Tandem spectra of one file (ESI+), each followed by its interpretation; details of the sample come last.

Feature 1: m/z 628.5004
Strong at m/z 628.5013 [C32H70NO10+ precursor].
Medium at m/z 415.2538 [C18H39O10+].
Weak at m/z 89.0597 [C4H9O2+], 100.1107, 102.1270, 121.0641, 133.0842, 177.1102, 221.1325 [C17H17+], 265.1653 [C12H25O6+], 277.2168 [C18H29O2+], 283.1768, 309.1918, 371.2287 [C16H35O9+], 611.4762.
Interpretation: [M+NH4]+ of C32H66O10; a weak lead is CCCCCCCCCCCCCCOCCOCCOCCOCCOCCOCCOCCOCCOCCO or something close to it. (p = 0.50). Eluted at 2.4 min.
Possible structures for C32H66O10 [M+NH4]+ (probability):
  CCCCCCCCCCCCCCOCCOCCOCCOCCOCCOCCOCCOCCOCCO: 0.44
  CCCCCCCCCCCCC(C)OCCOCCOCCOCCOCCOCCOCCOCCOCCO (in silico): 0.03
  none of these: 0.53

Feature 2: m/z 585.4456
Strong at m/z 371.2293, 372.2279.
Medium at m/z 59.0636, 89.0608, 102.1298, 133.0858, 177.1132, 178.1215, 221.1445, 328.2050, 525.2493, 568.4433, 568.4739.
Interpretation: Tentative composition C32H61N2O7+. Another ion of the same compound would help confirm this. Eluted at 2.3 min.

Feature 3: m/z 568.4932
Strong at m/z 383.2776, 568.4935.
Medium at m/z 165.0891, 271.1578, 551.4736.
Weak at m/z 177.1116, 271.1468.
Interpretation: Formula candidates: C34H66NO5+, score 0.66. Eluted at 5.1 min.

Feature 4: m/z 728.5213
Strong at m/z 728.5187 [C40H75NO8P+ precursor].
Medium at m/z 184.0727 [C5H15NO4P+].
Weak at m/z 165.0953.
Interpretation: Likely formula C40H74NO8P ([M+H]+, ion C40H75NO8P+). Likely class: Glycerophospholipids. A better scan would help confirm this. (p = 0.78). Eluted at 5.2 min.

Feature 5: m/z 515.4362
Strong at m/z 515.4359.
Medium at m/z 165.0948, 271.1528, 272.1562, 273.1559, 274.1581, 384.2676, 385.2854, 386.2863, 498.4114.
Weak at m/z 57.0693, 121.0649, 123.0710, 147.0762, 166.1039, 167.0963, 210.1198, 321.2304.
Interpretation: Precursor loses NH3 to 498.4114. Small ions: 147.0762 C5H11N2O3+, 121.0649 C8H9O+, 57.0693 C4H9+. Eluted at 3.8 min.

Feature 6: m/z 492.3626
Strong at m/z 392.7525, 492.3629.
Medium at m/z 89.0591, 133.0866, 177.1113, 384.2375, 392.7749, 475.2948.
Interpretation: Small ions: 133.0866 C6H13O3+, 89.0591 C4H9O2+. Possible markers: 133.0866 (polyethylene glycol unit), 89.0591 (polyethylene glycol unit). Eluted at 1.5 min.

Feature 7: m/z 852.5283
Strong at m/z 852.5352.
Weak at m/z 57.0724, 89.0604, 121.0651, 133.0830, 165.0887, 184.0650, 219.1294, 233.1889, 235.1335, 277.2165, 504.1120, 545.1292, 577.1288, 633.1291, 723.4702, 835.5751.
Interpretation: Small ions: 121.0651 C8H9O+, 89.0604 C4H9O2+. Possible markers: 89.0604 (polyethylene glycol unit). Eluted at 2.7 min.

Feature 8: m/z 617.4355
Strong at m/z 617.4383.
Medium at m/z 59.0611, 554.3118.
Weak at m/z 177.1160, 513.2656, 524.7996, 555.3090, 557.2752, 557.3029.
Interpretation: Composition C32H61N2O9+; not identified further. Another ion of the same compound would help confirm this. Eluted at 1.2 min.

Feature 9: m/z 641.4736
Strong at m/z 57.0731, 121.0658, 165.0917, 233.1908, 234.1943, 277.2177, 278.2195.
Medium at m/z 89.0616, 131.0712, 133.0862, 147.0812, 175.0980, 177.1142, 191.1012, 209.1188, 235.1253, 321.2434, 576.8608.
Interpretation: Small ions: 165.0917 C10H13O2+, 133.0862 C6H13O3+. Possible markers: 133.0862 (polyethylene glycol unit). Eluted at 3.4 min.

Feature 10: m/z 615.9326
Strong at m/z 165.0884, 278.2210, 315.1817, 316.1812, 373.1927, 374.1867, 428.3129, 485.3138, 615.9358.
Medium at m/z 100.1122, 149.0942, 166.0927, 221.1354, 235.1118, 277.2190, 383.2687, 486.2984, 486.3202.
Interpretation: Small ions: 100.1122 C6H14N+. Eluted at 3.5 min.

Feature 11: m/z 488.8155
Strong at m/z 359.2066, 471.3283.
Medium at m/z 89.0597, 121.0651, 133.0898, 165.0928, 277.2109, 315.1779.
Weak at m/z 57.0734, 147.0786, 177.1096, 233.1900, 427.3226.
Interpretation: Small ions: 121.0651 C8H9O+, 89.0597 C4H9O2+. Eluted at 3.9 min.

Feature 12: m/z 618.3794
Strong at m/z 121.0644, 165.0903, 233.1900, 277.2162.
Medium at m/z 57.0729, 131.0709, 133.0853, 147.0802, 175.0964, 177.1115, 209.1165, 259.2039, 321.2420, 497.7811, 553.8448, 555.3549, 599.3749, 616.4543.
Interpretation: Formula candidates: C38H52NO6+, score 0.10. Small ions: 131.0709 C6H11O3+. Eluted at 3.4 min.

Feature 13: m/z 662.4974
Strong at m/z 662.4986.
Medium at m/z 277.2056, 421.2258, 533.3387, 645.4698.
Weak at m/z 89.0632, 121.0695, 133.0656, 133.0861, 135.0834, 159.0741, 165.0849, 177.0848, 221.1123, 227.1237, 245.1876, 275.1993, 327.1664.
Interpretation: Precursor loses NH3 to 645.4698. Small ions: 133.0861 C6H13O3+. Eluted at 4.5 min.

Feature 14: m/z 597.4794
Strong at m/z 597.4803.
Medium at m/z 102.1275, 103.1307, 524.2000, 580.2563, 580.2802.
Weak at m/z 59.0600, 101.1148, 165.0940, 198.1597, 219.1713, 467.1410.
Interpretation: Small ions: 102.1275 C6H16N+, 59.0600 C2H7N2+. Eluted at 3.8 min.

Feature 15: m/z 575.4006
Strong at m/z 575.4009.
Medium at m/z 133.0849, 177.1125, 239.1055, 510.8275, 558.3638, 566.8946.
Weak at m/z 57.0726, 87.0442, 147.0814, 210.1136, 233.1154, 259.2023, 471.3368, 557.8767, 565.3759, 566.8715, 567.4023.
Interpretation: Small ions: 87.0442 C4H7O2+. Eluted at 2.4 min.

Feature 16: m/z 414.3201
Strong at m/z 285.1708 [C15H25O5+], 414.3222 [C23H44NO5+ precursor].
Medium at m/z 121.0644 [C8H9O+], 165.0912 [C10H13O2+], 271.1540 [C14H23O5+], 277.2181, 327.2190, 341.2344, 397.2968.
Weak at m/z 57.0725, 103.0756 [C5H11O2+], 133.0866, 147.0817, 147.1016 [C7H15O3+], 209.1152, 233.1887, 291.2267, 319.2283.
Interpretation: Tentative composition C23H44NO5+. A better scan would help confirm this. (p = 0.71). Eluted at 1.6 min.
Possible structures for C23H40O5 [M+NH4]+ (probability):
  CCCCCCC(C)(C)c1ccc(OCCOCCOCCOCCO)cc1: 0.25
  none of these: 0.75

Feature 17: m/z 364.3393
Strong at m/z 151.0963 [C6H15O4+], 347.3175.
Medium at m/z 89.0621, 133.0857.
Weak at m/z 133.0923.
Interpretation: Likely 2-[2-(2-tetradecoxyethoxy)ethoxy]ethanol, CCCCCCCCCCCCCCOCCOCCOCCO or a close isomer (C20H42O4, [M+NH4]+). Likely class: Organooxygen compounds. (p = 0.72). Eluted at 2.6 min.
Possible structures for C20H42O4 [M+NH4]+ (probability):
  2-[2-(2-tetradecoxyethoxy)ethoxy]ethanol, CCCCCCCCCCCCCCOCCOCCOCCO: 0.72
  none of these: 0.28

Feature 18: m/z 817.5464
Strong at m/z 219.1745 [C15H23O+], 564.3435 [C33H46N3O5+], 688.4003, 782.5093 [C48H68N3O6+ (H2O + NH3 lost)], 817.5496 [C48H73N4O7+ precursor].
Medium at m/z 217.1610, 260.1646 [C16H22NO2+], 346.1761 [C18H24N3O4+], 632.3364, 744.4584 [C44H62N3O7+ (C4H11N lost)].
Weak at m/z 161.0978, 163.1104, 179.1095, 203.1426, 508.2812, 526.2932, 726.4530, 800.4943.
Interpretation: Likely formula C48H69N3O7 ([M+NH4]+, ion C48H73N4O7+). Likely class: Benzene and substituted derivatives. (p = 0.74). Eluted at 5.3 min.
Possible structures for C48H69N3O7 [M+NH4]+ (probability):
  CC(C)(C)c1cc(Cn2c(=O)n(Cc3cc(C(C)(C)C)c(O)c(C(C)(C)C)c3)c(=O)n(C(O)c3cc(C(C)(C)C)c(O)c(C(C)(C)C)c3)c2=O)cc(C(C)(C)C)c1O (in silico): 0.12
  CC(C)(C)c1cc(Cn2c(=O)n(Cc3cc(C(C)(C)C)c(O)c(C(C)(C)C)c3)c(=O)n(Cc3cc(C(C)(C)C)c(O)c(C(C)(C)CO)c3)c2=O)cc(C(C)(C)C)c1O (in silico): 0.04
  none of these: 0.84

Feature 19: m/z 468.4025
Strong at m/z 227.1271 [C12H19O4+], 468.4048 [C28H54NO4+ precursor].
Medium at m/z 121.0644 [C8H9O+], 165.0905 [C10H13O2+], 339.2537 [C20H35O4+].
Weak at m/z 57.0714, 89.0597, 93.0697, 133.0858, 139.0744, 147.0820, 209.1172, 451.3784.
Interpretation: Tentative composition C28H54NO4+. Likely class: Benzene and substituted derivatives. (p = 0.81). Eluted at 3.8 min.

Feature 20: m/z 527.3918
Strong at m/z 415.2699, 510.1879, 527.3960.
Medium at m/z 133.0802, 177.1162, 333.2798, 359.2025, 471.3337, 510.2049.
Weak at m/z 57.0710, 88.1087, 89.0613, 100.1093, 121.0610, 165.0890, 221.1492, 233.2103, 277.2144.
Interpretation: Tentative composition C30H55O7+. Another ion of the same compound would help confirm this. Eluted at 2.2 min.

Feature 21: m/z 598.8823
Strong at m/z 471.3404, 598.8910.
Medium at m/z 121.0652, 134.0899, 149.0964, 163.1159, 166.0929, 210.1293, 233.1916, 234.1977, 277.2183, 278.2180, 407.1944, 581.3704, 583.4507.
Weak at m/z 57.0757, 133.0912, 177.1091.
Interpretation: Small ions: 149.0964 C10H13O+, 121.0652 C8H9O+. Eluted at 3.5 min.

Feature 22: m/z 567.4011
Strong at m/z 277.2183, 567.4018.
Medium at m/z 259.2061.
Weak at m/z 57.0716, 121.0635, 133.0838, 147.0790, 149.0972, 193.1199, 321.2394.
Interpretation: Tentative composition C36H55O5+. A better scan would help confirm this. Eluted at 3.9 min.

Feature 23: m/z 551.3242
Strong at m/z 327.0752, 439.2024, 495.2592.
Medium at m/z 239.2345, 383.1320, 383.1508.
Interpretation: Tentative composition C34H48O4P+. A better scan would help confirm this. Eluted at 5.7 min.

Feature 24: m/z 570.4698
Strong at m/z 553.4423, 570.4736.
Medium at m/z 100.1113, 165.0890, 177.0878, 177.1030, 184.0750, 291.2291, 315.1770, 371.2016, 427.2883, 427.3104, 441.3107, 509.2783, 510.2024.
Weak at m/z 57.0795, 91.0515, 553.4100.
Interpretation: Precursor loses NH3 to 553.4423. Small ions: 100.1113 C6H14N+. Eluted at 4.0 min.

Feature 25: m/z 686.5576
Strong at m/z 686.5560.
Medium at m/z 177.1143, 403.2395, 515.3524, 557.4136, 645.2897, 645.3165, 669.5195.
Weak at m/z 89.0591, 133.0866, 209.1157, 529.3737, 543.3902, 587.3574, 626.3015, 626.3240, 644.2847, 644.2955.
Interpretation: Small ions: 133.0866 C6H13O3+, 89.0591 C4H9O2+. Possible markers: 133.0866 (polyethylene glycol unit), 89.0591 (polyethylene glycol unit). Eluted at 4.5 min.

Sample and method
Sample origin: Rattus norvegicus
Treatment: 10 minutes exercise
Strain: high capacity runner (HCR)
Material: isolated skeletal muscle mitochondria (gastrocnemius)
Method: positive mode
Title: Metabolomics Workbench ST000671 - GNPS - LCR/HCR rat mitochondrial study
Tags: Metabolomics Workbench, ST000671, MS analysis
MassIVE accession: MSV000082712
